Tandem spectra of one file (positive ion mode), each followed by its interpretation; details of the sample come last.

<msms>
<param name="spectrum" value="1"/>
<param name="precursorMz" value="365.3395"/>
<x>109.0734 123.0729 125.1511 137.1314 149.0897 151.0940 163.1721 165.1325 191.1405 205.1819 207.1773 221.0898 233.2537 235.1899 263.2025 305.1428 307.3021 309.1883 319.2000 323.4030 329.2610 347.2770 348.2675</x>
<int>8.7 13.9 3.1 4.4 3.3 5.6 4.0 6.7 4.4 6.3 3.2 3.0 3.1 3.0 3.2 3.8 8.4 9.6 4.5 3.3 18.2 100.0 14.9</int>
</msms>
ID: Ion formula C24H45O2+; adduct and structure open. This scan alone may not settle the call. Much of the strong signal is not assigned to this ion. tR 21.5 min.

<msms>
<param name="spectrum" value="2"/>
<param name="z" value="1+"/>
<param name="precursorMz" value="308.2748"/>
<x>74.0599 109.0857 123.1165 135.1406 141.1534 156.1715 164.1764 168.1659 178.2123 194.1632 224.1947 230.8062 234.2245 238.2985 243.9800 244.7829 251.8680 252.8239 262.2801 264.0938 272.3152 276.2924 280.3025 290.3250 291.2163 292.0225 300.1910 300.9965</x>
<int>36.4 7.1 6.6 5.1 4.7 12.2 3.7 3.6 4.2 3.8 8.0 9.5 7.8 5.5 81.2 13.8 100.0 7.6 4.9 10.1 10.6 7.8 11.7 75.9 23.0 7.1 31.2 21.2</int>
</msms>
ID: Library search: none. No formula scored well. Small ions: 74.0599 C3H8NO+. tR 21.5 min.

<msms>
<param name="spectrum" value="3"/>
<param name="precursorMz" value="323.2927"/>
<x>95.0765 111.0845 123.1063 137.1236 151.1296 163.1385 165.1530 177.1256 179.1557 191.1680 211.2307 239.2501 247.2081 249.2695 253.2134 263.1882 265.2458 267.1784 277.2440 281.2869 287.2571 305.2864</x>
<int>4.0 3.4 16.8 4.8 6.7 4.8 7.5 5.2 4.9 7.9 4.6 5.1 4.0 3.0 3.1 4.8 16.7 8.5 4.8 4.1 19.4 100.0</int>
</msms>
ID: Ion formula probably C21H39O2+. This scan alone may not settle the call. tR 21.5 min.

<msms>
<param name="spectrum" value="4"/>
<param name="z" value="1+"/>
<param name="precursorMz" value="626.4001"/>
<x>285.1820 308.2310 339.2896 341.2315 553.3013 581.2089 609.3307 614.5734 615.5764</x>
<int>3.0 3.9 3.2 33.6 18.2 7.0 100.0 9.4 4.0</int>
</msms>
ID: Ion formula C37H56NO7+; adduct and structure open. This scan alone may not settle the call. Much of the strong signal is not assigned to this ion. tR 21.8 min.

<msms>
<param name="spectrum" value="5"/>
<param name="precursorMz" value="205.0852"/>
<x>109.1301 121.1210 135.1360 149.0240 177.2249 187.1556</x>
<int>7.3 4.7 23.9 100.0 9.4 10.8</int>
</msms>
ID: Ion formula probably C12H13O3+. This scan alone may not settle the call. tR 22.0 min.

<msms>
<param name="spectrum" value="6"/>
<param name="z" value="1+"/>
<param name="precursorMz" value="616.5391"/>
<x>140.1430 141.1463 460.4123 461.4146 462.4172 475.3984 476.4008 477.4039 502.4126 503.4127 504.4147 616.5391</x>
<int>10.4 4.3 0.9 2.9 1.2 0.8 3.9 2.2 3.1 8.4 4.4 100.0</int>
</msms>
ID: Likely inorganic or metal-containing ion. This scan alone may not settle the call. tR 22.0 min.

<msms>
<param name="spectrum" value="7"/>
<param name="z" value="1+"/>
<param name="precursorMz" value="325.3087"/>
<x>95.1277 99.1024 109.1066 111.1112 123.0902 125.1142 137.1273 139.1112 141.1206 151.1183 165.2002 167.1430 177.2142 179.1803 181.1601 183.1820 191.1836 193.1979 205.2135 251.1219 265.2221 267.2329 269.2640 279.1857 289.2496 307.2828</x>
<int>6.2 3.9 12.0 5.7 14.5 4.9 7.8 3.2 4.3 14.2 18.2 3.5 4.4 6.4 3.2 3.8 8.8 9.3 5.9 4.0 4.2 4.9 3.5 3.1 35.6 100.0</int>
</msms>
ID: Ion formula C21H41O2+; adduct and structure open. This scan alone may not settle the call. Much of the strong signal is not assigned to this ion. tR 22.0 min.

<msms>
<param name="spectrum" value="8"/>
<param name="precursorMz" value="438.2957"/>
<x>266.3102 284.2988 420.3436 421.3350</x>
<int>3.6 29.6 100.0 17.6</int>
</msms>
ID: Ion formula C21H45NO6P+; adduct and structure open. This scan alone may not settle the call. Much of the strong signal is not assigned to this ion. tR 22.0 min.

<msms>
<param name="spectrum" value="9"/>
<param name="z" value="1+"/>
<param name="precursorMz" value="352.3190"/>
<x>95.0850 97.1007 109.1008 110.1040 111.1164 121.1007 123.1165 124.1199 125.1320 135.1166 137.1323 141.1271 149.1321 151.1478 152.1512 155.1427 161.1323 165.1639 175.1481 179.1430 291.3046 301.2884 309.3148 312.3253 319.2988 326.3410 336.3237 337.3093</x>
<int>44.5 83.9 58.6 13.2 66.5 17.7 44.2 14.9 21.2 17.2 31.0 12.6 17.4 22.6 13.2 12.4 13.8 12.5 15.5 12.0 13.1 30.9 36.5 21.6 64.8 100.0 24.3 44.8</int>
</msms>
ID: Ion formula probably C22H42NO2+. tR 22.1 min.

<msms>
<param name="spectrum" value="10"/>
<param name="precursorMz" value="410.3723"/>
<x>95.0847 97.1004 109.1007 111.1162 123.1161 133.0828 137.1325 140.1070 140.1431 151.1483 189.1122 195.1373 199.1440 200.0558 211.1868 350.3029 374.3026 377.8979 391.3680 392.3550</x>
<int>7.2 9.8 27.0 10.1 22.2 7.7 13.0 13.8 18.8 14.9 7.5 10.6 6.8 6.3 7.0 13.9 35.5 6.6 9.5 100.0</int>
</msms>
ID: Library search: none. No formula scored well. Small ions: 140.1431 C9H18N+, 140.1070 C8H14NO+, 137.1325 C10H17+, 123.1161 C9H15+, 109.1007 C8H13+. tR 22.1 min.

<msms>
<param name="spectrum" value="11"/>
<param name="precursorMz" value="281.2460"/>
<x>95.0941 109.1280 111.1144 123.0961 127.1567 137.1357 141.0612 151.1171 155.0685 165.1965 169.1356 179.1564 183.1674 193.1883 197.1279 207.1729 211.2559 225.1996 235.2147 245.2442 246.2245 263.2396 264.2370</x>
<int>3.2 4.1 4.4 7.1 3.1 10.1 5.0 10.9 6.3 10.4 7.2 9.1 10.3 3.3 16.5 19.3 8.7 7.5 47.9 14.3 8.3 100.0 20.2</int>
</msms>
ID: Ion formula probably C18H33O2+. Much of the strong signal is not assigned to this ion. tR 22.3 min.

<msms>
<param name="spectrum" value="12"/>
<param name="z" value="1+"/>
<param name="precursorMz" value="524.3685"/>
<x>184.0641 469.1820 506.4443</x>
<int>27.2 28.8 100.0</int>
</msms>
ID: Ion formula C26H55NO7P+; adduct and structure open. Much of the strong signal is not assigned to this ion. tR 22.7 min.

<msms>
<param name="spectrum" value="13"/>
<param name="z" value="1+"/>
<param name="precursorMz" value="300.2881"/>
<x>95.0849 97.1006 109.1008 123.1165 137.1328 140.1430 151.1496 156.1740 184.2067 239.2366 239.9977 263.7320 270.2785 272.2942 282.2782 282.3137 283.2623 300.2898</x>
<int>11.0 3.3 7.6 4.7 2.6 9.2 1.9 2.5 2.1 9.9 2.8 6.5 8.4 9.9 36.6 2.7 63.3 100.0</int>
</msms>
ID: [M+H]+ of C18H37NO2; a weak lead is Palmitoylethanolamide, CCCCCCCCCCCCCCCC(=O)NCCO or something close to it. Likely class: Organonitrogen compounds. tR 22.7 min.
Chance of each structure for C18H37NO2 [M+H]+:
Palmitoylethanolamide, CCCCCCCCCCCCCCCC(=O)NCCO, p=59%
2-aminoethyl hexadecanoate, CCCCCCCCCCCCCCCC(=O)OCCN, p=3%
none of these, p=38%

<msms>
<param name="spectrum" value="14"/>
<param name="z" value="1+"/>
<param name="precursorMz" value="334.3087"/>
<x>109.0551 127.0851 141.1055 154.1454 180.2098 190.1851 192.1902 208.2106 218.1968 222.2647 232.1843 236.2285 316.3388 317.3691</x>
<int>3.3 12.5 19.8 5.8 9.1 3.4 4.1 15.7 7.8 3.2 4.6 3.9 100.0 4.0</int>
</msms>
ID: Ion formula C22H40NO+; adduct and structure open. This scan alone may not settle the call. Much of the strong signal is not assigned to this ion. tR 22.8 min.

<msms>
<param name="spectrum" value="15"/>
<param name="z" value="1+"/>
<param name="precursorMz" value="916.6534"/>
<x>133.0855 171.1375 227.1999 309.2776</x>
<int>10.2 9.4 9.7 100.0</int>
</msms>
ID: [M+NH4]+ of C46H90O16; a weak lead is CCCCCCCCC=CCCCCCCCC(=O)OCCOCCOCCOCCOCCOCCOCCOCCOCCOCCOCCOCCOCCOCCO or something close to it. This scan alone may not settle the call. tR 22.9 min.
Chance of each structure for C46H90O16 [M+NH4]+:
CCCCCCCCC=CCCCCCCCC(=O)OCCOCCOCCOCCOCCOCCOCCOCCOCCOCCOCCOCCOCCOCCO, p=68%
none of these, p=32%

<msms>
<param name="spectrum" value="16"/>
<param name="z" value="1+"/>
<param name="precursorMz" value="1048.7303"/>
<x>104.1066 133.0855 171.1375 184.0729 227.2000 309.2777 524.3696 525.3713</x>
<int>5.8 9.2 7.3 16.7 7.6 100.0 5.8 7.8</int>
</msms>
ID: Assigned ions: 309.2777 C20H37O2+, 133.0855 C6H13O3+. Ion formula probably C52H106NO19+. tR 23.0 min.
Chance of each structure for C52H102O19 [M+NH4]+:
CCCCCCCCC=CCCCCCCCC(=O)OCCOCCOCCOCCOCCOCCOCCOCCOCCOCCOCCOCCOCCOCCOCCOCCOCCO (in silico), p=20%
none of these, p=80%

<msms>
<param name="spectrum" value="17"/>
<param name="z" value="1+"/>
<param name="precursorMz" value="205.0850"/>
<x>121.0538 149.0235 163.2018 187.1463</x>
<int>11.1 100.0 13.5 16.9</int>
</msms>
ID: Likely formula C12H12O3 ([M+H]+, ion C12H13O3+). tR 23.1 min.
Chance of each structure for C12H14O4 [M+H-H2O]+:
Monobutyl phthalate, CCCCOC(=O)c1ccccc1C(=O)O, p=15%
none of these, p=85%

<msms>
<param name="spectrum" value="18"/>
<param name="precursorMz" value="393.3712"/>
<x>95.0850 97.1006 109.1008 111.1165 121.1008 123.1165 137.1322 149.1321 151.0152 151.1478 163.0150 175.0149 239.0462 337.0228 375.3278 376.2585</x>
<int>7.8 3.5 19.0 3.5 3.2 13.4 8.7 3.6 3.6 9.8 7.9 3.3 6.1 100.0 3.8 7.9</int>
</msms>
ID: Ion formula probably C26H49O2+. This scan alone may not settle the call. tR 23.3 min.

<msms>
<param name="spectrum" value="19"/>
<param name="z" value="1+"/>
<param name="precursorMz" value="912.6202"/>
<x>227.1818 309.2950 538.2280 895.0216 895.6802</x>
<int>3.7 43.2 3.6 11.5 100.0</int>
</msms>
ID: Ion formula probably C46H90NO16+. This scan alone may not settle the call. Much of the strong signal is not assigned to this ion. tR 23.4 min.

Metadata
Species: Homo sapiens
Acquired on: LTQ Orbitrap Velos
Preparation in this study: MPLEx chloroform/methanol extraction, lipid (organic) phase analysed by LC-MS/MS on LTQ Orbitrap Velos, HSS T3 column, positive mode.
Sample: extract: MPLEx chloroform phase (lipids); material: primary human microvascular endothelial cells; treatment: icMERS-CoV infection; time: 24 h; method: lipidomics, positive mode, HSS T3 column, LTQ Orbitrap Velos
Data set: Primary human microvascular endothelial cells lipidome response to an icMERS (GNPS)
